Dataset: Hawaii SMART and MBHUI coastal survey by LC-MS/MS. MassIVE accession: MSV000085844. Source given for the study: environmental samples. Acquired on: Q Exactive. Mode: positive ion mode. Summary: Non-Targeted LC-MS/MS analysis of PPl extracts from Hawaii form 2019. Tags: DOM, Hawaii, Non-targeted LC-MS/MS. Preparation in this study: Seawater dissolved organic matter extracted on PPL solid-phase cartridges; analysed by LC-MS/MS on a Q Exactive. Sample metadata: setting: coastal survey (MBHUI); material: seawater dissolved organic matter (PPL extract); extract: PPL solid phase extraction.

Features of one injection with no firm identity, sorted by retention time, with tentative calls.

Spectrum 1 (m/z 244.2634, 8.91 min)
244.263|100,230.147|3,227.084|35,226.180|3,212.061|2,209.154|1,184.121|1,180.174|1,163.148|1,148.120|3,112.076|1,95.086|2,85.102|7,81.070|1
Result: Low-mass fragments fit 85.102 C6H13+. No confident formula. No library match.

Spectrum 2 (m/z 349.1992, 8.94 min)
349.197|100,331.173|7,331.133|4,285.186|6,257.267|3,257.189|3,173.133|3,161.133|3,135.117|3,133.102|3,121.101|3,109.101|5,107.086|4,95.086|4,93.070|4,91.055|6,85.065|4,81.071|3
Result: Low-mass fragments fit 173.133 C13H17+, 161.133 C12H17+, 135.117 C10H15+, 133.102 C10H13+, 121.101 C9H13+, 109.101 C8H13+, 107.086 C8H11+, 95.086 C7H11+, 93.070 C7H9+, 91.055 C7H7+, 85.065 C5H9O+, 81.071 C6H9+. Commonly read as 91.055 (benzyl or tropylium), though other structures fit. No confident formula. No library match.

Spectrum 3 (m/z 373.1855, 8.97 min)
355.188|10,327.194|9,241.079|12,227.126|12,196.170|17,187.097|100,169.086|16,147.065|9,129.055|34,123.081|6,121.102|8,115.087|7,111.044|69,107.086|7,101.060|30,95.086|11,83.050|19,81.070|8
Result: The ion at 187.097 would be the monomer if this is a proton-bound dimer. Candidate ion formulas, none certain: C18H29O8+ (75% of fragment height). Top candidate: [M+H]+ of C18H28O8. Assuming C18H29O8+: main product ions: 187.097 C9H15O4+, 169.086 C9H13O3+, 147.065 C6H11O4+, 129.055 C6H9O3+, 123.081 C8H11O+, 121.102 C9H13+, 111.044 C6H7O2+, 107.086 C8H11+, 101.060 C5H9O2+, 95.086 C7H11+, 83.050 C5H7O+, 81.070 C6H9+. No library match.

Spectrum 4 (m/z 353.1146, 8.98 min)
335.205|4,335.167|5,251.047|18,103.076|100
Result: Ion C17H22O6P+, likely [M+H]+ of C17H21O6P; structure open. (p = 0.71).
Possible structures for C17H21O6P [M+H]+ (probability): COCCOCCOP(=O)(Oc1ccccc1)Oc1ccccc1 (in silico) 0.18 | something else 0.82
Peak formulas, by exact mass: 103.076 = C5H11O2+ | 251.047 = C12H12O4P+

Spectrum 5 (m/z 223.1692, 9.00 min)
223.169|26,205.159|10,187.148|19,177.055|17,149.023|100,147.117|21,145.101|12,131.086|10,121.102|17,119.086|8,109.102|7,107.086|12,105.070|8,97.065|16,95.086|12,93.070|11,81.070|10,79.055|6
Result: Composition C14H23O2+; not identified further. (p = 0.96).
Peak formulas, by exact mass: 79.055 = C6H7+ | 81.070 = C6H9+ | 93.070 = C7H9+ | 95.086 = C7H11+ | 97.065 = C6H9O+ | 105.070 = C8H9+ | 107.086 = C8H11+ | 109.102 = C8H13+ | 119.086 = C9H11+ | 121.102 = C9H13+ | 145.101 = C11H13+ loss of C3H10O2 | 147.117 = C11H15+ loss of C3H8O2 | 187.148 = C14H19+ loss of 2 H2O | 205.159 = C14H21O+ loss of H2O | 223.169 = C14H23O2+ precursor

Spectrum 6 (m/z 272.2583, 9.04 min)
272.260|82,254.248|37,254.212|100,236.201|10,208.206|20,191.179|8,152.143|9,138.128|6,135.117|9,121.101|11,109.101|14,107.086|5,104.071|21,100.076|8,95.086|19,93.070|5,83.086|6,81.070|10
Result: Composition C16H34NO2+; not identified further. (p = 0.98).
Peak formulas, by exact mass: 81.070 = C6H9+ | 83.086 = C6H11+ | 93.070 = C7H9+ | 95.086 = C7H11+ | 100.076 = C5H10NO+ | 104.071 = C4H10NO2+ | 107.086 = C8H11+ | 109.101 = C8H13+ | 121.101 = C9H13+ | 135.117 = C10H15+ | 138.128 = C9H16N+ | 191.179 = C14H23+ loss of C2H11NO2 | 208.206 = C14H26N+ loss of C2H8O2 | 254.248 = C16H32NO+ loss of H2O | 272.260 = C16H34NO2+ precursor

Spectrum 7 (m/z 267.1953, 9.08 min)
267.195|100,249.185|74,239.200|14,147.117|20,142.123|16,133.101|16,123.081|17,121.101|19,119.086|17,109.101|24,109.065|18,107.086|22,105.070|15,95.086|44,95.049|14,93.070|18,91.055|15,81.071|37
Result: Composition C16H27O3+; not identified further. (p = 0.99).
Peak formulas, by exact mass: 81.071 = C6H9+ | 91.055 = C7H7+ | 93.070 = C7H9+ | 95.049 = C6H7O+ | 95.086 = C7H11+ | 105.070 = C8H9+ | 107.086 = C8H11+ | 109.065 = C7H9O+ | 109.101 = C8H13+ | 119.086 = C9H11+ | 121.101 = C9H13+ | 123.081 = C8H11O+ | 133.101 = C10H13+ | 147.117 = C11H15+ | 267.195 = C16H27O3+ precursor

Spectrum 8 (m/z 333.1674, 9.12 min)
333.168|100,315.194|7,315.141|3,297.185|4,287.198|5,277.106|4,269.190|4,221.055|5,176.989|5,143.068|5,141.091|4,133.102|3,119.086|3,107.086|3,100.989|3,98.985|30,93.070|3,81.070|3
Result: Ion C17H26NaO5+, likely [M+Na]+ of C17H26O5; structure open. Another ion of the same compound would help confirm this. (p = 0.78).
Peak formulas, by exact mass: 81.070 = C6H9+ | 93.070 = C7H9+ | 107.086 = C8H11+ | 119.086 = C9H11+ | 133.102 = C10H13+ | 141.091 = C8H13O2+ | 143.068 = C5H12NaO3+ | 277.106 = C13H18NaO5+ loss of C4H8 | 333.168 = C17H26NaO5+ precursor

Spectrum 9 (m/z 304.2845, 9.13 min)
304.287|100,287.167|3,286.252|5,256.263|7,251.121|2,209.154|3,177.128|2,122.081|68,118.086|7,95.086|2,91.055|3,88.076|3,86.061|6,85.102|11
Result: Ion C17H38NO3+, likely [M+H]+ of C17H37NO3; structure open. (p = 0.78).
Possible structures for C17H37NO3 [M+H]+ (probability): N,N-bis(2-hydroxyethyl)tridecan-1-amine oxide, CCCCCCCCCCCCC[N+]([O-])(CCO)CCO 0.46 | something else 0.54
Peak formulas, by exact mass: 85.102 = C6H13+ | 86.061 = C4H8NO+ | 88.076 = C4H10NO+ | 91.055 = C7H7+ | 118.086 = C5H12NO2+ | 122.081 = C4H12NO3+ | 304.287 = C17H38NO3+ precursor

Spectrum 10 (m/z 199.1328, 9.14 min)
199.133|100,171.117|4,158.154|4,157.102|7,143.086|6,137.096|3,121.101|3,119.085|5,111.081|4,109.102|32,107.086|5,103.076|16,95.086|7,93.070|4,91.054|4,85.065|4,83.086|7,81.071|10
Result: Ion C11H19O3+, likely [M+H]+ of C11H18O3; structure open. (p = 0.86).
Peak formulas, by exact mass: 81.071 = C6H9+ | 83.086 = C6H11+ | 85.065 = C5H9O+ | 91.054 = C7H7+ | 93.070 = C7H9+ | 95.086 = C7H11+ | 103.076 = C5H11O2+ loss of C6H8O | 107.086 = C8H11+ loss of C3H8O3 | 109.102 = C8H13+ loss of C3H6O3 | 111.081 = C7H11O+ loss of C4H8O2 | 119.085 = C9H11+ loss of C2H8O3 | 121.101 = C9H13+ loss of C2H6O3 | 137.096 = C9H13O+ loss of C2H6O2 | 199.133 = C11H19O3+ precursor

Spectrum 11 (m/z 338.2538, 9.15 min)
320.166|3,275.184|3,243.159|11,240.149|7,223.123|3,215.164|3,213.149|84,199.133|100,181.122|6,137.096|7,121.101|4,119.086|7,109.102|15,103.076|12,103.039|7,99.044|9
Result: Ion C16H36NO6+, likely [M+NH4]+ of C16H32O6; structure open. Much of the strong signal is not assigned to this ion.

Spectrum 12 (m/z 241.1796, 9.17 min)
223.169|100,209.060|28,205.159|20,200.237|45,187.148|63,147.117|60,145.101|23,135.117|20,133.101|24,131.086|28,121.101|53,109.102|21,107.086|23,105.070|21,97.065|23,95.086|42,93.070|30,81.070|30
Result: A weak lead: FA 14:2;O, C14H24O3, [M+H]+. (p = 0.50).
Peak formulas, by exact mass: 81.070 = C6H9+ | 93.070 = C7H9+ | 95.086 = C7H11+ | 97.065 = C6H9O+ | 105.070 = C8H9+ | 107.086 = C8H11+ | 109.102 = C8H13+ | 121.101 = C9H13+ | 131.086 = C10H11+ | 135.117 = C10H15+ | 145.101 = C11H13+ loss of C3H12O3 | 147.117 = C11H15+ loss of C3H10O3 | 187.148 = C14H19+ loss of 3 H2O | 205.159 = C14H21O+ loss of 2 H2O | 223.169 = C14H23O2+ loss of H2O

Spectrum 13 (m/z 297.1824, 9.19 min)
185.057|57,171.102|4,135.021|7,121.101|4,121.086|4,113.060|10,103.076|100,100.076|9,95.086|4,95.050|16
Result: Low-mass fragments fit 113.060 C6H9O2+, 103.076 C5H11O2+, 100.076 C5H10NO+, 95.050 C6H7O+. No confident formula. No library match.

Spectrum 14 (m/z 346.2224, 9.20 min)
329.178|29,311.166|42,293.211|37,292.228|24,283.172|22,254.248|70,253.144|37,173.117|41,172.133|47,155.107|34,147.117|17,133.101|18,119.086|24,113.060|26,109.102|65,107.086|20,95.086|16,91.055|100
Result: Tentative composition C17H32NO6+. The call may need more than this one scan. (p = 0.71).
Peak formulas, by exact mass: 91.055 = C7H7+ | 95.086 = C7H11+ | 107.086 = C8H11+ | 109.102 = C8H13+ | 113.060 = C6H9O2+ | 119.086 = C9H11+ | 133.101 = C10H13+ | 147.117 = C11H15+ | 155.107 = C9H15O2+ | 172.133 = C9H18NO2+ | 173.117 = C9H17O3+ | 253.144 = C14H21O4+ loss of C3H11NO2

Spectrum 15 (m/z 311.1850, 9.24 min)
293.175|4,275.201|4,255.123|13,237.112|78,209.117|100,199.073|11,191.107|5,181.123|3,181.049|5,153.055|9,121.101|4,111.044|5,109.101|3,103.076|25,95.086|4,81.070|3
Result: Ion C17H27O5+, likely [M+H]+ of C17H26O5; structure open. (p = 0.80).
Peak formulas, by exact mass: 103.076 = C5H11O2+ | 111.044 = C6H7O2+ | 153.055 = C8H9O3+ | 181.049 = C9H9O4+ | 191.107 = C12H15O2+ | 209.117 = C12H17O3+ | 237.112 = C13H17O4+ loss of C4H10O | 255.123 = C13H19O5+ loss of C4H8

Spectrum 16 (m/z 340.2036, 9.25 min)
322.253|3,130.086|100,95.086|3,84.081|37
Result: Tentative composition C19H31ClNO2+. (p = 0.65).
Possible structures for C19H30ClNO2 [M+H]+ (probability): Makalika ester, C=C(CC=CC=CCl)CC(OC(=O)C1CCCN1C)C(C)(C)C 0.43 | something else 0.57
Peak formulas, by exact mass: 84.081 = C5H10N+ | 130.086 = C6H12NO2+

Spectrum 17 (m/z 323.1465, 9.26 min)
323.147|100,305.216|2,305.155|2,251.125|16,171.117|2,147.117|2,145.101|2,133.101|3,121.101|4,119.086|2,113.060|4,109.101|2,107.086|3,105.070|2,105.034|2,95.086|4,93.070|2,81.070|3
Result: Tentative composition C15H24NaO6+. (p = 0.82).
Peak formulas, by exact mass: 81.070 = C6H9+ | 93.070 = C7H9+ | 95.086 = C7H11+ | 105.034 = C7H5O+ | 105.070 = C8H9+ | 107.086 = C8H11+ | 109.101 = C8H13+ | 113.060 = C6H9O2+ | 119.086 = C9H11+ | 121.101 = C9H13+ | 133.101 = C10H13+ | 145.101 = C11H13+ | 147.117 = C11H15+ | 171.117 = C13H15+ | 251.125 = C12H20NaO4+ loss of C3H4O2 | 323.147 = C15H24NaO6+ precursor

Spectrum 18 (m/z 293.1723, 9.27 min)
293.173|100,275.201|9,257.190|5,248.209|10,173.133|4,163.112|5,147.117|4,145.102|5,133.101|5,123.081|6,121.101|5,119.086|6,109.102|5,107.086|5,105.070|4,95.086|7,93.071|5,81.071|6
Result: Tentative composition C15H26NaO4+. Another ion of the same compound would help confirm this. (p = 0.87).
Peak formulas, by exact mass: 81.071 = C6H9+ | 93.071 = C7H9+ | 95.086 = C7H11+ | 105.070 = C8H9+ | 107.086 = C8H11+ | 109.102 = C8H13+ | 119.086 = C9H11+ | 121.101 = C9H13+ | 123.081 = C8H11O+ | 133.101 = C10H13+ | 145.102 = C11H13+ | 147.117 = C11H15+ | 163.112 = C11H15O+ | 173.133 = C13H17+ | 293.173 = C15H26NaO4+ precursor

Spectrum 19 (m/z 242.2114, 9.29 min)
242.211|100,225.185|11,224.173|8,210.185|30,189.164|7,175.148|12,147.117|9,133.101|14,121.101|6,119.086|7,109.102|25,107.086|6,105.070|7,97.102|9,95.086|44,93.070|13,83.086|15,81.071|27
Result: Tentatively methyl (Z)-13-aminotridec-8-enoate, COC(=O)CCCCCCC=CCCCCN or a related isomer (C14H27NO2, [M+H]+). (p = 0.54).
Possible structures for C14H27NO2 [M+H]+ (probability): methyl (Z)-13-aminotridec-8-enoate, COC(=O)CCCCCCC=CCCCCN 0.54 | something else 0.46
Peak formulas, by exact mass: 81.071 = C6H9+ | 83.086 = C6H11+ | 93.070 = C7H9+ | 95.086 = C7H11+ | 97.102 = C7H13+ | 105.070 = C8H9+ | 107.086 = C8H11+ | 109.102 = C8H13+ | 119.086 = C9H11+ | 121.101 = C9H13+ | 133.101 = C10H13+ | 147.117 = C11H15+ loss of C3H13NO2 | 175.148 = C13H19+ loss of CH9NO2 | 189.164 = C14H21+ loss of 2 H2O + NH3 | 210.185 = C13H24NO+ loss of CH4O | 225.185 = C14H25O2+ loss of NH3 | 242.211 = C14H28NO2+ precursor

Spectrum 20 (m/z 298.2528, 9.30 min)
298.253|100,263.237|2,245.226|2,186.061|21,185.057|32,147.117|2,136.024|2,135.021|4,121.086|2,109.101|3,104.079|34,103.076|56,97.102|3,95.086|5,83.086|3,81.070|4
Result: Low-mass fragments fit 109.101 C8H13+, 97.102 C7H13+, 95.086 C7H11+, 83.086 C6H11+, 81.070 C6H9+. No confident formula. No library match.

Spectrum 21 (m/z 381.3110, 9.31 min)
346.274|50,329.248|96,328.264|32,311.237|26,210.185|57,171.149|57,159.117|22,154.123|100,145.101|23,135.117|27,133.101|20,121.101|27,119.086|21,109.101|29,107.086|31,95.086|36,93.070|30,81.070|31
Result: Tentative composition C22H41N2O3+. (p = 0.79).
Peak formulas, by exact mass: 81.070 = C6H9+ | 93.070 = C7H9+ | 95.086 = C7H11+ | 107.086 = C8H11+ | 109.101 = C8H13+ | 119.086 = C9H11+ | 121.101 = C9H13+ | 133.101 = C10H13+ | 135.117 = C10H15+ | 145.101 = C11H13+ | 154.123 = C9H16NO+ | 159.117 = C12H15+ | 171.149 = C9H19N2O+ | 210.185 = C13H24NO+ | 328.264 = C22H34NO+ loss of 2 H2O + NH3 | 346.274 = C22H36NO2+ loss of H2O + NH3

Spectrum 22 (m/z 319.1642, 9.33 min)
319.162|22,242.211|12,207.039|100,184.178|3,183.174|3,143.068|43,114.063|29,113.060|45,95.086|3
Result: Low-mass fragments fit 113.060 C6H9O2+. Candidate ion formulas, none certain: C13H29NaO5P+ (62% of fragment height). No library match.

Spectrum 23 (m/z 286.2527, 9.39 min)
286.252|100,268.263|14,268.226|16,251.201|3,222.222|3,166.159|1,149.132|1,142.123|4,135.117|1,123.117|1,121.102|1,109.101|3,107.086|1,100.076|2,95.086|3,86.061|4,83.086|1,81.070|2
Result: Low-mass fragments fit 166.159 C11H20N+, 135.117 C10H15+, 123.117 C9H15+, 121.102 C9H13+, 109.101 C8H13+, 107.086 C8H11+, 95.086 C7H11+, 86.061 C4H8NO+, 83.086 C6H11+, 81.070 C6H9+. No confident formula. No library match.

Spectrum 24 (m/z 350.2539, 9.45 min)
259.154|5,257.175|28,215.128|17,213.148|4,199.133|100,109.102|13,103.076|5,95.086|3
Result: Low-mass fragments fit 109.102 C8H13+, 103.076 C5H11O2+. No confident formula. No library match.

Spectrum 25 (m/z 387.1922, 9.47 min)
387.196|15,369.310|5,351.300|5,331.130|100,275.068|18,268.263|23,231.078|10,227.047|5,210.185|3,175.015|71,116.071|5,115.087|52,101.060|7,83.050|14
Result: Tentative composition C21H27N2O5+. A better scan would help confirm this. (p = 0.71).
Peak formulas, by exact mass: 83.050 = C5H7O+ | 101.060 = C5H9O2+ | 115.087 = C5H11N2O+ | 116.071 = C5H10NO2+ | 231.078 = C12H11N2O3+ | 275.068 = C13H11N2O5+ | 331.130 = C17H19N2O5+ loss of C4H8 | 387.196 = C21H27N2O5+ precursor
